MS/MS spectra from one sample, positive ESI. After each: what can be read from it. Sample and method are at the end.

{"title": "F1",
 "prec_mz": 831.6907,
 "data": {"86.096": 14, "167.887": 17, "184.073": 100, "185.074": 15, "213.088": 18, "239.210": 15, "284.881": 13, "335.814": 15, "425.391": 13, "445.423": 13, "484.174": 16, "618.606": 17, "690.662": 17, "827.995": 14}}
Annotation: Best ion formula, uncertain: C47H96N2O7P+. A better scan would help confirm this. Eluted at 6.2 min.

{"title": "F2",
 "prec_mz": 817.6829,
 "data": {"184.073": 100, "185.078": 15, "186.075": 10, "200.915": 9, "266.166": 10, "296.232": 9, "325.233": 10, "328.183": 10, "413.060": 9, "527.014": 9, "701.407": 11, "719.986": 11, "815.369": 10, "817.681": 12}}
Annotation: A weak lead: SM 41:1;O3, C46H93N2O7P, [M+H]+. A better scan would help confirm this. Eluted at 6.4 min.

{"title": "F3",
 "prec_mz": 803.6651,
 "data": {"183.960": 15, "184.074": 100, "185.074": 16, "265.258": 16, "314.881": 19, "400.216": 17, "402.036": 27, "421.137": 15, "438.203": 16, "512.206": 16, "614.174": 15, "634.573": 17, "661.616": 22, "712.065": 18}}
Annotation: Best ion formula, uncertain: C45H92N2O7P+. Eluted at 6.5 min.

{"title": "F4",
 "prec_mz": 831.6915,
 "data": {"184.075": 100, "185.078": 10, "204.088": 5, "227.195": 6, "275.115": [5, "C11H20N2O4P+"], "283.018": 11, "313.190": 5, "428.256": 5, "435.232": 6, "481.128": 6, "495.434": 5, "552.517": 6, "670.741": 5, "831.691": [6, "C47H96N2O7P+ precursor"]}}
Annotation: Best ion formula, uncertain: C47H96N2O7P+. A better scan would help confirm this. Eluted at 6.9 min.

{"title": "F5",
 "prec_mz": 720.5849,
 "data": {"98.988": 13, "126.058": 12, "137.133": [11, "C10H17+"], "167.112": 15, "184.072": 100, "184.124": 13, "185.078": 18, "248.236": [13, "C17H30N+"], "267.240": 11, "325.275": [19, "C20H37O3+"], "421.233": 17, "577.515": [27, "C37H69O4+"], "578.514": 15, "701.380": 12}}
Annotation: Best ion formula, uncertain: C40H83NO7P+. A better scan would help confirm this. Eluted at 7.2 min.

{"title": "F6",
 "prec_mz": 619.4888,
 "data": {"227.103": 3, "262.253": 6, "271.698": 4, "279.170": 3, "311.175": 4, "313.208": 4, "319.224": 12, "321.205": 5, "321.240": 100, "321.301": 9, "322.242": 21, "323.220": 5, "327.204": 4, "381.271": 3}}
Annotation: Best ion formula, uncertain: C38H67O6+. A better scan would help confirm this. Eluted at 7.7 min.

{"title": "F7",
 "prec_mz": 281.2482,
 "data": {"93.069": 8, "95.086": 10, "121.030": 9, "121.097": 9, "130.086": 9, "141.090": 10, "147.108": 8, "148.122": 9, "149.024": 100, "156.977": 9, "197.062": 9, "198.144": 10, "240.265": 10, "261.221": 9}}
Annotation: Best ion formula, uncertain: C18H33O2+. Much of the strong signal is not assigned to this ion. Eluted at 7.8 min.

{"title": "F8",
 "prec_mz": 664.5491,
 "data": {"167.143": [6, "C11H19O+"], "239.247": 6, "264.273": 9, "321.241": [78, "C20H33O3+"], "322.245": 11, "323.184": [7, "C18H27O5+"], "323.221": [6, "C19H31O4+"], "363.216": [7, "C21H31O5+"], "363.283": 6, "365.172": 7, "366.298": [100, "C22H40NO3+"], "367.304": 18, "370.103": 6, "393.272": 6}}
Annotation: Best ion formula, uncertain: C40H74NO6+. Eluted at 7.8 min.

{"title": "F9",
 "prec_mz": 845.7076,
 "data": {"86.096": [9, "C5H12N+"], "104.110": 8, "144.062": 9, "184.073": 100, "184.109": [9, "C6H19NO3P+"], "185.080": [13, "C9H13O4+"], "204.090": 13, "352.288": 9, "366.156": 10, "426.342": 8, "549.302": 9, "661.620": [17, "C42H81N2O3+"], "662.606": [13, "C42H80NO4+"], "703.663": 11}}
Annotation: Probably PC O-40:2, C48H94NO7P, as [M+NH4]+. Eluted at 7.9 min.

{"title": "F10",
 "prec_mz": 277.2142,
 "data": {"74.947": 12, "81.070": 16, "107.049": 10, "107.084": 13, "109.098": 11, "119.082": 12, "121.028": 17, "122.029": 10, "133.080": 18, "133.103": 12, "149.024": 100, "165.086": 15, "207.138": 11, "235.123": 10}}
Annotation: Best ion formula, uncertain: C18H29O2+. A better scan would help confirm this. Much of the strong signal is not assigned to this ion. Eluted at 8.0 min.

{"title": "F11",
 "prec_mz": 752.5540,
 "data": {"81.032": 14, "84.044": [14, "C4H6NO+"], "121.073": 13, "149.133": [12, "C11H17+"], "164.008": 15, "184.072": 100, "186.080": 14, "332.290": 13, "339.351": 14, "361.273": [18, "C23H37O3+"], "364.270": 16, "611.539": [21, "C41H71O3+"], "613.560": 15, "634.597": 13}}
Annotation: Best ion formula, uncertain: C43H79NO7P+. A better scan would help confirm this. Eluted at 8.0 min.

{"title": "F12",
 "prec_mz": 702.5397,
 "data": {"111.122": 11, "135.122": 14, "149.135": 13, "184.072": 100, "247.238": 12, "266.289": 17, "304.211": 11, "337.270": 17, "339.287": [47, "C21H39O3+"], "365.257": [12, "C21H35NO4+•"], "419.323": 12, "521.851": 10, "563.540": [11, "C37H71O3+"], "605.540": [19, "C38H71NO4+•"]}}
Annotation: Best ion formula, uncertain: C39H77NO7P+. A better scan would help confirm this. Eluted at 8.2 min.

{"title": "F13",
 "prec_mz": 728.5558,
 "data": {"97.122": 12, "109.104": 12, "113.136": 11, "144.062": 12, "147.122": 12, "184.073": 100, "295.332": 15, "337.270": 33, "339.289": [31, "C21H39O3+"], "360.992": 12, "363.280": 14, "587.536": [13, "C39H71O3+"], "589.549": 19, "712.574": 12}}
Annotation: The ion is C41H79NO7P+. Likely class: Glycerophospholipids. A better scan would help confirm this. Eluted at 8.4 min.

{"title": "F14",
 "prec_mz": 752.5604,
 "data": {"121.103": 12, "168.069": 17, "184.073": 100, "185.080": [14, "C9H13O4+"], "187.079": 11, "204.091": 16, "247.201": 12, "269.229": 11, "307.315": 12, "347.246": [20, "C21H33NO3+•"], "361.277": [15, "C26H35N+•"], "389.306": [21, "C25H41O3+"], "577.508": 12, "613.566": 16}}
Annotation: Best ion formula, uncertain: C43H79NO7P+. Likely class: Glycerophospholipids. Eluted at 8.4 min.

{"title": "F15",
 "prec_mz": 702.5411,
 "data": {"109.102": [13, "C8H13+"], "111.120": 13, "124.126": 12, "149.026": 12, "184.074": 99, "279.264": 17, "313.274": [17, "C19H37O3+"], "339.288": [100, "C21H39O3+"], "364.261": 38, "365.261": 13, "444.304": 12, "561.526": [14, "C37H69O3+"], "562.530": [14, "C33H73NO3P+"], "563.538": [17, "C37H71O3+"]}}
Annotation: Best ion formula, uncertain: C39H77NO7P+. Likely class: Glycerophospholipids. Eluted at 8.7 min.

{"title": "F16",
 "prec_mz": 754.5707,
 "data": {"124.996": 10, "138.054": 6, "146.984": [7, "C4H4O4P+"], "184.073": 100, "204.088": 10, "205.089": 8, "233.155": [6, "C15H21O2+"], "337.273": [6, "C21H37O3+"], "339.287": [8, "C21H39O3+"], "361.273": [9, "C23H37O3+"], "363.293": [10, "C26H37N+•"], "403.252": 6, "613.558": [8, "C41H73O3+"], "648.625": 8}}
Annotation: Best ion formula, uncertain: C43H81NO7P+. Eluted at 8.9 min.

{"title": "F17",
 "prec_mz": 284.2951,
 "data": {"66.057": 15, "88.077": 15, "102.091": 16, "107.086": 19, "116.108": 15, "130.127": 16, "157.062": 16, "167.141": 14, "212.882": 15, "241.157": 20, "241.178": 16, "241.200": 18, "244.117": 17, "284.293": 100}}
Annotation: Best ion formula, uncertain: C18H38NO+. Much of the strong signal is not assigned to this ion. Eluted at 9.2 min.

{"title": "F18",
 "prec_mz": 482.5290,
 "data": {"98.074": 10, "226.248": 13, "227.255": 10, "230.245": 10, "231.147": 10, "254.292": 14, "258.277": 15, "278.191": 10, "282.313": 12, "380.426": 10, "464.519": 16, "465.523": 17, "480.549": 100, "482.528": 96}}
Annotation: The ion is C32H68NO+. A better scan would help confirm this. Eluted at 9.2 min.

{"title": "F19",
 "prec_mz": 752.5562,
 "data": {"184.075": 100, "185.076": 15, "185.110": 10, "217.026": [9, "C8H10O5P+"], "239.056": 8, "337.269": 16, "361.275": [10, "C23H37O3+"], "373.294": 10, "389.301": 20, "392.290": [11, "C20H43NO4P+"], "568.556": 9, "613.550": 9, "750.540": 9, "750.635": 8}}
Annotation: Best ion formula, uncertain: C43H79NO7P+. Likely class: Glycerophospholipids. Eluted at 9.2 min.

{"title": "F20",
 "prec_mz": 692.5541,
 "data": {"125.002": 11, "184.074": 100, "184.114": 14, "230.262": 12, "292.786": 11, "313.271": [23, "C19H37O3+"], "330.112": 12, "347.292": [11, "C23H39O2+"], "393.236": 14, "406.320": 12, "551.501": [13, "C35H67O4+"], "552.506": 17, "689.649": 11, "692.552": [15, "C38H79NO7P+ precursor"]}}
Annotation: A weak lead: LPC 30:0, C38H78NO7P, [M+H]+. A better scan would help confirm this. Eluted at 9.4 min.

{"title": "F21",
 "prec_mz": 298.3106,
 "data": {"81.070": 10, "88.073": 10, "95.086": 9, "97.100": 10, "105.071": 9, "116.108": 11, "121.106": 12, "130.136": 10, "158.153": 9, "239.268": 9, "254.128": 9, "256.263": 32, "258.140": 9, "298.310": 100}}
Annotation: The ion is C19H40NO+. Eluted at 9.4 min.

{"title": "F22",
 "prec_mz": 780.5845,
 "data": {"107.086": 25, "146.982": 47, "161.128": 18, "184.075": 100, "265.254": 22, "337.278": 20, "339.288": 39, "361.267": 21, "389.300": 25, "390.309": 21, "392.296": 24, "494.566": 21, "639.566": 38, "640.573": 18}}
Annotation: Neutral losses: C2H8NO4P to 639.566. Low-mass fragments fit 107.086 C8H11+. No formula scored well. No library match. Eluted at 9.5 min.

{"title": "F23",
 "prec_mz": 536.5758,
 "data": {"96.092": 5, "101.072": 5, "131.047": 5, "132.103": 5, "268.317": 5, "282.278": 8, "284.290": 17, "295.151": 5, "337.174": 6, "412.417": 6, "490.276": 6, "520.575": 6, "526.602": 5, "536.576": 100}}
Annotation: Best ion formula, uncertain: C36H74NO+. A better scan would help confirm this. Eluted at 9.6 min.

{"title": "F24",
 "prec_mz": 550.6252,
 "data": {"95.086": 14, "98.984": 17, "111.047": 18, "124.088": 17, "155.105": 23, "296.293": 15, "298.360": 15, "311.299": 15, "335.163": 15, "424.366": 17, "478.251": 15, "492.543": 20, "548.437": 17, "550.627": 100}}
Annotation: Best ion formula, uncertain: C38H80N+. A better scan would help confirm this. Much of the strong signal is not assigned to this ion. Eluted at 9.6 min.

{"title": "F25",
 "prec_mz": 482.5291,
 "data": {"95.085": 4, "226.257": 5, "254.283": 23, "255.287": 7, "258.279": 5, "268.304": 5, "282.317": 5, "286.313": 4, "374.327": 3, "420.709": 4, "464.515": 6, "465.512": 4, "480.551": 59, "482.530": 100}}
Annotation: The ion is C32H68NO+. A better scan would help confirm this. Eluted at 9.7 min.

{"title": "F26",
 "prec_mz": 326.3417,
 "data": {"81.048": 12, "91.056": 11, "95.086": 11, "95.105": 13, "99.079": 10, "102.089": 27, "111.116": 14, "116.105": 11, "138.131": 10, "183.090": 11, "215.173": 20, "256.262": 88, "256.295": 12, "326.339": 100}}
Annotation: Low-mass fragments fit 95.086 C7H11+. No formula scored well. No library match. Eluted at 9.7 min.

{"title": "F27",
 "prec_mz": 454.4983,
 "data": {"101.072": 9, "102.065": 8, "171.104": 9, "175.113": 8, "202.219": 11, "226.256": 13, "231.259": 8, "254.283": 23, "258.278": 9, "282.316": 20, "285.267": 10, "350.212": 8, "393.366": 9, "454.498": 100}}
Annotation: Best ion formula, uncertain: C30H64NO+. Eluted at 9.8 min.

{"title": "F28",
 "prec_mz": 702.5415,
 "data": {"93.071": 21, "111.120": 21, "125.100": 14, "184.073": 78, "262.095": 15, "279.267": [16, "C19H35O+"], "337.275": [14, "C21H37O3+"], "339.289": [100, "C21H39O3+"], "340.293": 13, "364.263": [39, "C25H34NO+"], "365.261": 15, "390.280": 15, "563.534": 14, "565.563": 14}}
Annotation: Best ion formula, uncertain: C39H77NO7P+. Likely class: Glycerophospholipids. Eluted at 9.8 min.

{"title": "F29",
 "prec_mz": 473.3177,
 "data": {"147.120": 9, "172.115": 10, "193.119": 7, "249.066": [41, "C13H14O3P+"], "305.130": [72, "C17H22O3P+"], "306.136": 23, "306.198": 7, "361.193": [100, "C21H30O3P+"], "362.196": 39, "363.193": 11, "417.254": [39, "C25H38O3P+ loss of C4H8"], "418.255": 9, "429.385": 7, "473.318": [12, "C29H46O3P+ precursor"]}}
Annotation: Ion C29H46O3P+, likely [M+H]+ of C29H45O3P; structure open. Likely class: Benzene and substituted derivatives. Eluted at 9.9 min.
Possible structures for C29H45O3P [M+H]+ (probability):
CC(C)(C)c1ccc(OP(C)(=O)Oc2ccc(C(C)(C)C)cc2C(C)(C)C)c(C(C)(C)C)c1, p=0.25
bis(2,4-ditert-butylphenyl) methyl phosphite, COP(Oc1ccc(C(C)(C)C)cc1C(C)(C)C)Oc1ccc(C(C)(C)C)cc1C(C)(C)C, p=0.14
Cc1cc(C(C)(C)C)c(OP(O)Oc2ccc(C(C)(C)C)cc2C(C)(C)C)c(C(C)(C)C)c1, p=0.11
none of these, p=0.50

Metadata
Mass spectrometer: maXis
Run details: run type: blank
Dataset: WinCF pH Experiments
